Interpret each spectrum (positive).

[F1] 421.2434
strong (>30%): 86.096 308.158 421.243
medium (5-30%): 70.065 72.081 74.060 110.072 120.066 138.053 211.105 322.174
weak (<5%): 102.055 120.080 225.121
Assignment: C19H34N4NaO5+; most likely C19H34N4O5 as [M+Na]+. No structure assigned. tR 2.0 min.
Peaks:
- 70.065 C4H8N+
- 72.081 C4H10N+
- 74.060 C3H8NO+
- 86.096 C5H12N+
- 102.055 C4H8NO2+
- 110.072 C5H8N3+
- 120.066 C4H10NO3+
- 120.080 C8H10N+
- 138.053 C5H9NNaO2+
- 211.105 C8H16N2NaO3+
- 225.121 C9H18N2NaO3+
- 308.158 C13H23N3NaO4+
- 322.174 C14H25N3NaO4+
- 421.243 C19H34N4NaO5+ (precursor)
Possible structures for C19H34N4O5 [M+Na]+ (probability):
- Ile-Gly-Leu-Pro, CCC(C)C(N)C(=O)NCC(=O)NC(CC(C)C)C(=O)N1CCCC1C(=O)O (7%)
- CCC(C)C(N)C(=O)NCC(=O)NC(C(=O)N1CCCC1C(=O)O)C(C)CC (in silico) (6%)
- CCC(C)C(NC(=O)CNC(=O)C(N)CC(C)C)C(=O)N1CCCC1C(=O)O (in silico) (3%)
- something else (84%)

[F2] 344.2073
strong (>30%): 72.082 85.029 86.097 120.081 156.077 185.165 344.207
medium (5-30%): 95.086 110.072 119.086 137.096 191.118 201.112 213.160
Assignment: A weak lead: CAR 10:2;O2, C17H29NO6, [M+H]+. tR 2.4 min.
Peaks:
- 72.082 C4H10N+
- 85.029 C4H5O2+
- 86.097 C5H12N+
- 95.086 C7H11+
- 119.086 C9H11+
- 120.081 C8H10N+
- 137.096 C9H13O+
- 201.112 C10H17O4+
- 344.207 C17H30NO6+ (precursor)

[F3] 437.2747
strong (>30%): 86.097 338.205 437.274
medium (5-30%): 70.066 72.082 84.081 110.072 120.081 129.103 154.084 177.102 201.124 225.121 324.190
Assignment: C20H38N4NaO5+; most likely C20H38N4O5 as [M+Na]+. No structure assigned. Likely class: Polypeptides. Another ion of the same compound would help confirm this. tR 2.4 min.
Peaks:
- 70.066 C4H8N+
- 72.082 C4H10N+
- 84.081 C5H10N+
- 86.097 C5H12N+
- 110.072 C5H8N3+
- 120.081 C8H10N+
- 129.103 C6H13N2O+
- 154.084 C6H13NNaO2+
- 177.102 C10H13N2O+
- 201.124 C9H17N2O3+
- 225.121 C9H18N2NaO3+
- 324.190 C14H27N3NaO4+
- 338.205 C15H29N3NaO4+
- 437.274 C20H38N4NaO5+ (precursor)

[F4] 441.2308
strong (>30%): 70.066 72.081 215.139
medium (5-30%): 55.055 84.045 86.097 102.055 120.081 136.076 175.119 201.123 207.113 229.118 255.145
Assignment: By mass alone: 136.076 C8H10NO+, 120.081 C8H10N+, 102.055 C4H8NO2+, 86.097 C5H12N+, 84.045 C4H6NO+, 72.081 C4H10N+, 70.066 C4H8N+. No confident formula. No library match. tR 2.3 min.

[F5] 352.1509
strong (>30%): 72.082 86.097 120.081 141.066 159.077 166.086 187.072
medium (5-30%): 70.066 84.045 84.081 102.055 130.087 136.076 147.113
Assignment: [M+H]+ of C16H21N3O6; a weak lead is Ala-Asp-Phe, CC(N)C(=O)NC(CC(=O)O)C(=O)NC(Cc1ccccc1)C(=O)O or something close to it. tR 1.2 min.
Peaks:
- 70.066 C4H8N+
- 72.082 C4H10N+
- 84.045 C4H6NO+
- 84.081 C5H10N+
- 86.097 C5H12N+
- 102.055 C4H8NO2+
- 120.081 C8H10N+
- 130.087 C6H12NO2+
- 136.076 C8H10NO+
- 141.066 C6H9N2O2+
- 147.113 C6H15N2O2+
- 159.077 C6H11N2O3+
- 166.086 C9H12NO2+
- 187.072 C7H11N2O4+
Possible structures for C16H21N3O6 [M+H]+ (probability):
- Ala-Asp-Phe, CC(N)C(=O)NC(CC(=O)O)C(=O)NC(Cc1ccccc1)C(=O)O (64%)
- something else (36%)

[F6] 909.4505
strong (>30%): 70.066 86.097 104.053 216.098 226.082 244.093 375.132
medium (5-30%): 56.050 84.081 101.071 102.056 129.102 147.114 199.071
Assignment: By mass alone: 147.114 C6H15N2O2+, 129.102 C6H13N2O+, 102.056 C4H8NO2+, 101.071 C4H9N2O+, 86.097 C5H12N+, 84.081 C5H10N+. No confident formula. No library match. tR 2.4 min.

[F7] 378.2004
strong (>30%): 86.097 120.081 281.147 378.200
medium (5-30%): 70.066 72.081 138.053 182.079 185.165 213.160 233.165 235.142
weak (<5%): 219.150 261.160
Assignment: By mass alone: 120.081 C8H10N+, 86.097 C5H12N+, 72.081 C4H10N+, 70.066 C4H8N+. Ranked ion formulas (unconfirmed): C17H29N3NaO5+ (98% of fragment height). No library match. tR 2.5 min.

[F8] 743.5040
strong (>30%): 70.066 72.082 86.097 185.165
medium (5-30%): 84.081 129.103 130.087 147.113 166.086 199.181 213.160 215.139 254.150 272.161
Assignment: By mass alone: 147.113 C6H15N2O2+, 130.087 C6H12NO2+, 129.103 C6H13N2O+, 86.097 C5H12N+, 84.081 C5H10N+, 72.082 C4H10N+, 70.066 C4H8N+. No confident formula. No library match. tR 2.5 min.

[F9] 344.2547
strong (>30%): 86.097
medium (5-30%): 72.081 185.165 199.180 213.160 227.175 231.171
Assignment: [M+H]+ of C17H33N3O4; a weak lead is Val-Leu-Ile, CCC(C)C(NC(=O)C(CC(C)C)NC(=O)C(N)C(C)C)C(=O)O or something close to it. Likely class: Polypeptides. tR 2.2 min.
Peaks:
- 72.081 C4H10N+
- 86.097 C5H12N+
- 185.165 C10H21N2O+
- 199.180 C11H23N2O+
- 213.160 C11H21N2O2+
- 227.175 C12H23N2O2+
- 231.171 C11H23N2O3+

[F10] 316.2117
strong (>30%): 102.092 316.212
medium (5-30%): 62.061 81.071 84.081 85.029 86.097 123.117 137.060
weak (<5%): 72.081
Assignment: C16H30NO5+; most likely C16H29NO5 as [M+H]+. No structure assigned. tR 1.5 min.
Peaks:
- 62.061 C2H8NO+
- 72.081 C4H10N+
- 81.071 C6H9+
- 84.081 C5H10N+
- 85.029 C4H5O2+
- 86.097 C5H12N+
- 102.092 C5H12NO+
- 123.117 C9H15+
- 137.060 C8H9O2+
- 316.212 C16H30NO5+ (precursor)
Possible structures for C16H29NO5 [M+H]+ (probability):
- CC1(C)CC(OC(=O)CCCC(=O)O)CC(C)(C)N1CCO (in silico) (5%)
- COC(=O)CCC(=O)OCCN1C(C)(C)CC(O)CC1(C)C (3%)
- COC(=O)CCC(=O)OC1CC(C)(C)N(CCO)C(C)(C)C1 (in silico) (3%)
- something else (89%)

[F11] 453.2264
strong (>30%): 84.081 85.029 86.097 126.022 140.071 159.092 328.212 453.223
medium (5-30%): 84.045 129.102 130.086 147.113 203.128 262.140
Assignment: By mass alone: 159.092 C10H11N2+, 147.113 C6H15N2O2+, 140.071 C7H10NO2+, 130.086 C6H12NO2+, 129.102 C6H13N2O+, 86.097 C5H12N+, 85.029 C4H5O2+, 84.081 C5H10N+, 84.045 C4H6NO+. No confident formula. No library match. tR 2.1 min.

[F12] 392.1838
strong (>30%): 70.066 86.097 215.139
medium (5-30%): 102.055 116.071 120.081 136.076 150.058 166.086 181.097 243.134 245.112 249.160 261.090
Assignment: C16H30N3O6S+; most likely C16H29N3O6S as [M+H]+. No structure assigned. This scan alone may not settle the call. tR 1.7 min.
Peaks:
- 70.066 C4H8N+
- 86.097 C5H12N+
- 102.055 C4H8NO2+
- 116.071 C5H10NO2+
- 120.081 C8H10N+
- 136.076 C8H10NO+
- 150.058 C5H12NO2S+
- 166.086 C9H12NO2+
- 181.097 C9H13N2O2+
- 215.139 C10H19N2O3+
- 243.134 C11H19N2O4+
- 249.160 C14H21N2O2+
- 261.090 C10H17N2O4S+
Possible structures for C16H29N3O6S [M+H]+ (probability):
- Ile-Glu-Met, CCC(C)C(N)C(=O)NC(CCC(=O)O)C(=O)NC(CCSC)C(=O)O (30%)
- something else (70%)

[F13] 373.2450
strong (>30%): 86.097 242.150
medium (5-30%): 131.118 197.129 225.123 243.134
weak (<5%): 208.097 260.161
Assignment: [M+H]+ of C17H32N4O5; a weak lead is Gln-Leu-Ile, CCC(C)C(NC(=O)C(CC(C)C)NC(=O)C(N)CCC(N)=O)C(=O)O or something close to it. tR 2.2 min.
Peaks:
- 86.097 C5H12N+
- 131.118 C6H15N2O+
- 197.129 C10H17N2O2+
- 225.123 C11H17N2O3+
- 242.150 C11H20N3O3+
- 243.134 C11H19N2O4+
- 260.161 C11H22N3O4+

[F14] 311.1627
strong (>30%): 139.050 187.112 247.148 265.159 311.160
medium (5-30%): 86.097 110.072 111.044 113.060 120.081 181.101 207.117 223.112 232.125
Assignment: By mass alone: 120.081 C8H10N+, 113.060 C6H9O2+, 111.044 C6H7O2+, 86.097 C5H12N+. No confident formula. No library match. tR 2.4 min.

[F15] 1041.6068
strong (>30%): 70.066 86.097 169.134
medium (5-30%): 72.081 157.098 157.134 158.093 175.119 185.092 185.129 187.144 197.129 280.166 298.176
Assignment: Tentative composition C45H81N14O14+. tR 2.3 min.
Peaks:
- 70.066 C4H8N+
- 72.081 C4H10N+
- 86.097 C5H12N+
- 157.098 C7H13N2O2+
- 157.134 C8H17N2O+
- 158.093 C6H12N3O2+
- 169.134 C9H17N2O+
- 175.119 C6H15N4O2+
- 185.092 C8H13N2O3+
- 185.129 C9H17N2O2+
- 187.144 C9H19N2O2+
- 197.129 C10H17N2O2+
- 280.166 C14H22N3O3+
- 298.176 C14H24N3O4+

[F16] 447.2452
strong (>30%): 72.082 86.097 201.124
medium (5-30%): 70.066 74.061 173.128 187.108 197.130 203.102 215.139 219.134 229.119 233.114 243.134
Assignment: C19H35N4O8+; most likely C19H34N4O8 as [M+H]+. No structure assigned. tR 1.3 min.
Peaks:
- 70.066 C4H8N+
- 72.082 C4H10N+
- 74.061 C3H8NO+
- 86.097 C5H12N+
- 173.128 C8H17N2O2+
- 187.108 C8H15N2O3+
- 197.130 C10H17N2O2+
- 201.124 C9H17N2O3+
- 203.102 C8H15N2O4+
- 215.139 C10H19N2O3+
- 219.134 C9H19N2O4+
- 229.119 C10H17N2O4+
- 233.114 C9H17N2O5+
- 243.134 C11H19N2O4+

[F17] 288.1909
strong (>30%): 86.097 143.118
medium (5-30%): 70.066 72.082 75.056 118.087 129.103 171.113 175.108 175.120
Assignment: [M+H]+ of C13H25N3O4; a weak lead is Ile-Gly-Val, CCC(C)C(N)C(=O)NCC(=O)NC(C(=O)O)C(C)C or something close to it. Likely class: Polypeptides. tR 1.4 min.
Peaks:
- 70.066 C4H8N+
- 72.082 C4H10N+
- 75.056 C2H7N2O+
- 86.097 C5H12N+
- 118.087 C5H12NO2+
- 129.103 C6H13N2O+
- 143.118 C7H15N2O+
- 171.113 C8H15N2O2+
- 175.108 C7H15N2O3+
Possible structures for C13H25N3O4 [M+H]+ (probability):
- Ile-Gly-Val, CCC(C)C(N)C(=O)NCC(=O)NC(C(=O)O)C(C)C (55%)
- Leu-Gly-Val, CC(C)CC(N)C(=O)NCC(=O)NC(C(=O)O)C(C)C (6%)
- something else (39%)

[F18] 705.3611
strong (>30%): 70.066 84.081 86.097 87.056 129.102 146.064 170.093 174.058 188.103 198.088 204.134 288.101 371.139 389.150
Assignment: By mass alone: 170.093 C7H12N3O2+, 129.102 C6H13N2O+, 87.056 C3H7N2O+, 86.097 C5H12N+, 84.081 C5H10N+, 70.066 C4H8N+. No confident formula. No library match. tR 2.0 min.

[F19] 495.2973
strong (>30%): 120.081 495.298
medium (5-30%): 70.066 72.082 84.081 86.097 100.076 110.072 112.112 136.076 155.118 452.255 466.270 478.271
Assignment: C28H39N4O4+; most likely C28H38N4O4 as [M+H]+. No structure assigned. tR 2.2 min.
Peaks:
- 70.066 C4H8N+
- 72.082 C4H10N+
- 84.081 C5H10N+
- 86.097 C5H12N+
- 100.076 C5H10NO+
- 110.072 C5H8N3+
- 112.112 C7H14N+
- 120.081 C8H10N+
- 136.076 C8H10NO+
- 155.118 C8H15N2O+
- 452.255 C26H34N3O4+
- 466.270 C27H36N3O4+
- 478.271 C28H36N3O4+
- 495.298 C28H39N4O4+ (precursor)
Possible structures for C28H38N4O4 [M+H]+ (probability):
- O=C1CC2NCCCNCCCCN(CCCN1)C(=O)CCc1ccc(O)c(c1)Oc1ccc2cc1 (in silico) (17%)
- something else (83%)

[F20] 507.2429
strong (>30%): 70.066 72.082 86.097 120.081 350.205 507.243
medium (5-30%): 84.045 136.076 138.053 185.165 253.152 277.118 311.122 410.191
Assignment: By mass alone: 136.076 C8H10NO+, 120.081 C8H10N+, 86.097 C5H12N+, 84.045 C4H6NO+, 72.082 C4H10N+, 70.066 C4H8N+. No confident formula. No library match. tR 2.4 min.

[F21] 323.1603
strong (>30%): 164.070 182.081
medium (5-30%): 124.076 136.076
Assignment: Tentative composition C16H23N2O5+. tR 2.2 min.
Peaks:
- 124.076 C7H10NO+
- 136.076 C8H10NO+
- 164.070 C9H10NO2+
- 182.081 C9H12NO3+

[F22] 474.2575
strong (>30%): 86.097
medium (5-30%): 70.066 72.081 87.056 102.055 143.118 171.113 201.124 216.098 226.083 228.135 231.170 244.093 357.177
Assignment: Tentative composition C20H36N5O8+. This scan alone may not settle the call. tR 1.8 min.
Peaks:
- 70.066 C4H8N+
- 72.081 C4H10N+
- 86.097 C5H12N+
- 87.056 C3H7N2O+
- 102.055 C4H8NO2+
- 143.118 C7H15N2O+
- 171.113 C8H15N2O2+
- 201.124 C9H17N2O3+
- 216.098 C8H14N3O4+
- 226.083 C9H12N3O4+
- 228.135 C10H18N3O3+
- 231.170 C11H23N2O3+
- 244.093 C9H14N3O5+
- 357.177 C15H25N4O6+

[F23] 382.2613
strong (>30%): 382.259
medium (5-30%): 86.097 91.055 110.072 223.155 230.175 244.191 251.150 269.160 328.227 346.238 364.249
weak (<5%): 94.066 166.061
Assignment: By mass alone: 110.072 C5H8N3+, 94.066 C6H8N+, 91.055 C7H7+, 86.097 C5H12N+. No confident formula. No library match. tR 2.1 min.

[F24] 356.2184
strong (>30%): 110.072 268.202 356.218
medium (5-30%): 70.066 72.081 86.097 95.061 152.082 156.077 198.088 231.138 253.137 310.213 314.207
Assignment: [M+H]+ of C17H29N3O5; best candidate, uncertain: N(alpha)-acetyl-N(tele)-(1,4-dihydroxynonan-3-yl)-histidine, CCCCCC(O)C(CCO)n1cnc(CC(NC(C)=O)C(=O)O)c1. tR 1.9 min.
Peaks:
- 70.066 C4H8N+
- 72.081 C4H10N+
- 86.097 C5H12N+
- 95.061 C5H7N2+
- 110.072 C5H8N3+
- 152.082 C7H10N3O+
- 156.077 C6H10N3O2+
- 198.088 C8H12N3O3+
- 231.138 C15H19O2+
- 268.202 C14H26N3O2+
- 310.213 C16H28N3O3+
- 314.207 C15H28N3O4+
- 356.218 C17H30N3O5+ (precursor)
Possible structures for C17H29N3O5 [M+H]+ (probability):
- N(alpha)-acetyl-N(tele)-(1,4-dihydroxynonan-3-yl)-histidine, CCCCCC(O)C(CCO)n1cnc(CC(NC(C)=O)C(=O)O)c1 (54%)
- something else (46%)

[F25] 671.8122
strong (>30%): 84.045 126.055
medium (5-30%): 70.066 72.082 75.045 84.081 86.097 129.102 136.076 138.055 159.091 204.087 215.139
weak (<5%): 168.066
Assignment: By mass alone: 159.091 C10H11N2+, 138.055 C7H8NO2+, 136.076 C8H10NO+, 129.102 C6H13N2O+, 126.055 C6H8NO2+, 86.097 C5H12N+, 84.081 C5H10N+, 84.045 C4H6NO+, 75.045 C3H7O2+, 72.082 C4H10N+, 70.066 C4H8N+. No confident formula. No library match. tR 2.4 min.

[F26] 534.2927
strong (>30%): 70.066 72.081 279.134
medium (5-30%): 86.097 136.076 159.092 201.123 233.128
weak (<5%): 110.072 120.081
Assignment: Tentative composition C26H40N5O7+. tR 2.2 min.
Peaks:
- 70.066 C4H8N+
- 72.081 C4H10N+
- 86.097 C5H12N+
- 110.072 C5H8N3+
- 120.081 C8H10N+
- 136.076 C8H10NO+
- 159.092 C10H11N2+
- 201.123 C9H17N2O3+
- 233.128 C13H17N2O2+
- 279.134 C14H19N2O4+

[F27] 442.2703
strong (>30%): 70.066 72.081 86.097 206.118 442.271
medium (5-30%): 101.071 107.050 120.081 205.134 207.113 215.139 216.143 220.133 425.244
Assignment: C25H36N3O4+; most likely C25H35N3O4 as [M+H]+. No structure assigned. tR 2.3 min.
Peaks:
- 70.066 C4H8N+
- 72.081 C4H10N+
- 86.097 C5H12N+
- 101.071 C4H9N2O+
- 107.050 C7H7O+
- 120.081 C8H10N+
- 205.134 C12H17N2O+
- 206.118 C12H16NO2+
- 207.113 C11H15N2O2+
- 215.139 C10H19N2O3+
- 220.133 C13H18NO2+
- 425.244 C25H33N2O4+
- 442.271 C25H36N3O4+ (precursor)
Possible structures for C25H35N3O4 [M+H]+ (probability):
- NCCCCN(CCCNC(=O)CCc1ccc(O)cc1)C(=O)CCc1ccc(O)cc1 (in silico) (9%)
- O=C(CCc1ccc(O)cc1)NCCCCNCCCNC(=O)CCc1ccc(O)cc1 (in silico) (5%)
- something else (86%)

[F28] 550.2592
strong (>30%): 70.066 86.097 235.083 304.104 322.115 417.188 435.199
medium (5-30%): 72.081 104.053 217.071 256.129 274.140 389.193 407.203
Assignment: C24H36N7O8+; most likely C24H35N7O8 as [M+H]+. No structure assigned. Likely class: Polypeptides. tR 1.7 min.
Peaks:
- 70.066 C4H8N+
- 72.081 C4H10N+
- 86.097 C5H12N+
- 217.071 C9H13O6+
- 235.083 C10H11N4O3+
- 256.129 C11H18N3O4+
- 274.140 C11H20N3O5+
- 322.115 C13H16N5O5+
- 407.203 C18H27N6O5+
- 417.188 C19H25N6O5+
- 435.199 C19H27N6O6+

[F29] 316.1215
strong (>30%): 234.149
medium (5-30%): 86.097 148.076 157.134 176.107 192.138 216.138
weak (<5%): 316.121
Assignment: Tentative composition C14H22NO5S+. tR 2.0 min.
Peaks:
- 86.097 C5H12N+
- 148.076 C9H10NO+
- 176.107 C11H14NO+
- 192.138 C12H18NO+
- 216.138 C14H18NO+
- 234.149 C14H20NO2+
- 316.121 C14H22NO5S+ (precursor)

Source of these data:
Organism: Mus musculus
Mass spectrometer: Q Exactive
Run details: treatment: no spike-in; genotype: ApoE knockout; material: feces
Data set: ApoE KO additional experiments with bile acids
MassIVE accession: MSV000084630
